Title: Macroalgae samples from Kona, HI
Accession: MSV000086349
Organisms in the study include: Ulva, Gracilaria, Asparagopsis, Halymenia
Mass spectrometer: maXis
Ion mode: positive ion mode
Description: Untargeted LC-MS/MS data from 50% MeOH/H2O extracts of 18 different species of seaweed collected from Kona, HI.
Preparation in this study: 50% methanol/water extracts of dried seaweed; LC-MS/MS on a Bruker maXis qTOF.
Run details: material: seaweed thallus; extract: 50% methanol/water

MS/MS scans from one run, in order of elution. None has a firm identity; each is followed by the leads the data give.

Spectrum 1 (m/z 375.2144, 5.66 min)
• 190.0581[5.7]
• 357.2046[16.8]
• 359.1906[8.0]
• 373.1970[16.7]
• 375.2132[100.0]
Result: Likely formula C20H32O5 ([M+Na]+, ion C20H32NaO5+).

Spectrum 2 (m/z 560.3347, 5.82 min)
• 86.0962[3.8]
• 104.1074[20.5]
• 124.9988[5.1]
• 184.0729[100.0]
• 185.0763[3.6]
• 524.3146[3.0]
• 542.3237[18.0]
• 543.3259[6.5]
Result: Likely formula C28H50NO8P ([M+H]+, ion C28H51NO8P+). Likely class: Glycerophospholipids. Confidence 0.99.
Assigned peaks: 542.3237 C28H49NO7P+ loss of H2O; 184.0729 C5H15NO4P+; 124.9988 C2H6O4P+; 104.1074 C5H14NO+

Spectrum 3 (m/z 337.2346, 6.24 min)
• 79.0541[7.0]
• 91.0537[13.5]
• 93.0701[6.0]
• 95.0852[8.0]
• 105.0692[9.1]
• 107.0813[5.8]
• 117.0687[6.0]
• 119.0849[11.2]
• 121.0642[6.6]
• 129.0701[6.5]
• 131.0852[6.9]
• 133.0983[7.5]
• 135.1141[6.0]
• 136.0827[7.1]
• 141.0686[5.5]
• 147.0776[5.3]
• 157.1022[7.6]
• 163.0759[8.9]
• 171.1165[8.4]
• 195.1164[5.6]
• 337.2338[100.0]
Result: Tentative composition C18H34NaO4+. Confidence 0.55.
Assigned peaks: 337.2338 C18H34NaO4+ precursor; 171.1165 C13H15+ loss of C5H19NaO4; 147.0776 C8H12NaO+ loss of C10H22O3; 131.0852 C10H11+; 129.0701 C10H9+; 121.0642 C8H9O+; 119.0849 C9H11+; 105.0692 C8H9+; 95.0852 C7H11+; 93.0701 C7H9+; 91.0537 C7H7+; 79.0541 C6H7+

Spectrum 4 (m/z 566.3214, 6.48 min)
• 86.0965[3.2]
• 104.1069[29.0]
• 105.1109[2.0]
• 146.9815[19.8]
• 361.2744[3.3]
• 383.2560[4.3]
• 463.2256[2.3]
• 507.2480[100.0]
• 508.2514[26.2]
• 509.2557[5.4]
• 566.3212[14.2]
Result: Likely the lipid LPC 20:4 (C28H50NO7P, [M+Na]+). Confidence 0.88.
Assigned peaks: 566.3212 C28H50NNaO7P+ precursor; 507.2480 C25H41NaO7P+ loss of C3H9N; 146.9815 C2H5NaO4P+; 104.1069 C5H14NO+

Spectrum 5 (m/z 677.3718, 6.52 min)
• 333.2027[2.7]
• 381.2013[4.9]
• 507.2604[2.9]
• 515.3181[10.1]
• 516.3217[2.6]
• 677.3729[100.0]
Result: Tentative composition C31H58NaO14+.
Assigned peaks: 677.3729 C31H58NaO14+ precursor; 515.3181 C25H48NaO9+ loss of C6H10O5; 333.2027 C18H30NaO4+

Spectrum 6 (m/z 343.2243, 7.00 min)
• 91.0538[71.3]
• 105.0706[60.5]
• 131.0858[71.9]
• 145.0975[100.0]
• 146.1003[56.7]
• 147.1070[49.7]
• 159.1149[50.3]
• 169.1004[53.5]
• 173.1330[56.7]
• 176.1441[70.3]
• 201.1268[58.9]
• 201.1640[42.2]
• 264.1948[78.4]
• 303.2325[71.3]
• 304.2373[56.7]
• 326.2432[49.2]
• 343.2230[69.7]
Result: Likely formula C20H32O3 ([M+Na]+, ion C20H32NaO3+). Confidence 0.70.
Assigned peaks: 343.2230 C20H32NaO3+ precursor; 303.2325 C20H31O2+ loss of HNaO; 201.1640 C15H21+ loss of C5H11NaO3; 201.1268 C14H17O+ loss of C6H15NaO2; 173.1330 C13H17+ loss of C7H15NaO3; 169.1004 C13H13+ loss of C7H19NaO3; 131.0858 C10H11+; 105.0706 C8H9+; 91.0538 C7H7+

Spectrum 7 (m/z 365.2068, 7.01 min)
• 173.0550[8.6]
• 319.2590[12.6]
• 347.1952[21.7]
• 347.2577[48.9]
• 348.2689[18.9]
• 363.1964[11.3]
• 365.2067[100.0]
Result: Precursor loses H2O to 347.1952. Small ions: 173.0550 C6H9N2O4+.

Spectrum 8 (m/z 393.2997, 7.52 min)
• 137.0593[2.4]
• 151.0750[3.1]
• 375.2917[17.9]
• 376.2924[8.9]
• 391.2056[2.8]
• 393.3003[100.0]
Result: Ion formula C24H41O4+; adduct and structure open.

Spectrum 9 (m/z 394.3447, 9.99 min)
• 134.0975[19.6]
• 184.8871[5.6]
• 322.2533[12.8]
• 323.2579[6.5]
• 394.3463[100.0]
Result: Ion formula C28H44N+; adduct and structure open. This scan alone may not settle the call.

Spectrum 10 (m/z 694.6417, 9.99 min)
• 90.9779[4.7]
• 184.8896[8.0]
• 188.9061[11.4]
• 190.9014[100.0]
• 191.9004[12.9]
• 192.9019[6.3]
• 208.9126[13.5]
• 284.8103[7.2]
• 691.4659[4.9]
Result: Likely inorganic or metal-containing ion. Confidence 0.80.

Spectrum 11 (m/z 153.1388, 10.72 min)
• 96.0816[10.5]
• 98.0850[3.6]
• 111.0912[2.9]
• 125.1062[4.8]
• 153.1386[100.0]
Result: Tentative composition C9H17N2+. The call may need more than this one scan. Confidence 0.60.
Assigned peaks: 153.1386 C9H17N2+ precursor; 111.0912 C6H11N2+ loss of C3H6; 96.0816 C6H10N+ loss of C3H7N

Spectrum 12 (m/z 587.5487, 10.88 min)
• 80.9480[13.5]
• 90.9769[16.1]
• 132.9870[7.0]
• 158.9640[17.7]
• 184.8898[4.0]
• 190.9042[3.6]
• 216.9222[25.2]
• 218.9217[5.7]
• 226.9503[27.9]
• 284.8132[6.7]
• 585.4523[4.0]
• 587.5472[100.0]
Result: Likely inorganic or metal-containing ion. Confidence 0.80.

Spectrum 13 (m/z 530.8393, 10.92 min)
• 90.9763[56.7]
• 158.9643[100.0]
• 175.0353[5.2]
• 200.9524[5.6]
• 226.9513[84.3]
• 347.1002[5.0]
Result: Reads as salt cluster ion (C5H9O12Cl2Na7K+). Confidence 0.85.

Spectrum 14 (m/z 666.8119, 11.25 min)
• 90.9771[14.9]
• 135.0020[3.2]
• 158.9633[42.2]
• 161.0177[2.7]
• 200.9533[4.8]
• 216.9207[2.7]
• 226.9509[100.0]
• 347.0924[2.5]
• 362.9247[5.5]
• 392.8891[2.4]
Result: Likely inorganic or metal-containing ion. Confidence 0.80.

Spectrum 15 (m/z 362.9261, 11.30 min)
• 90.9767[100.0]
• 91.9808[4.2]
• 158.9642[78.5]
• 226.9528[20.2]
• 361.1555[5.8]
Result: Likely inorganic or metal-containing ion. Confidence 0.80.
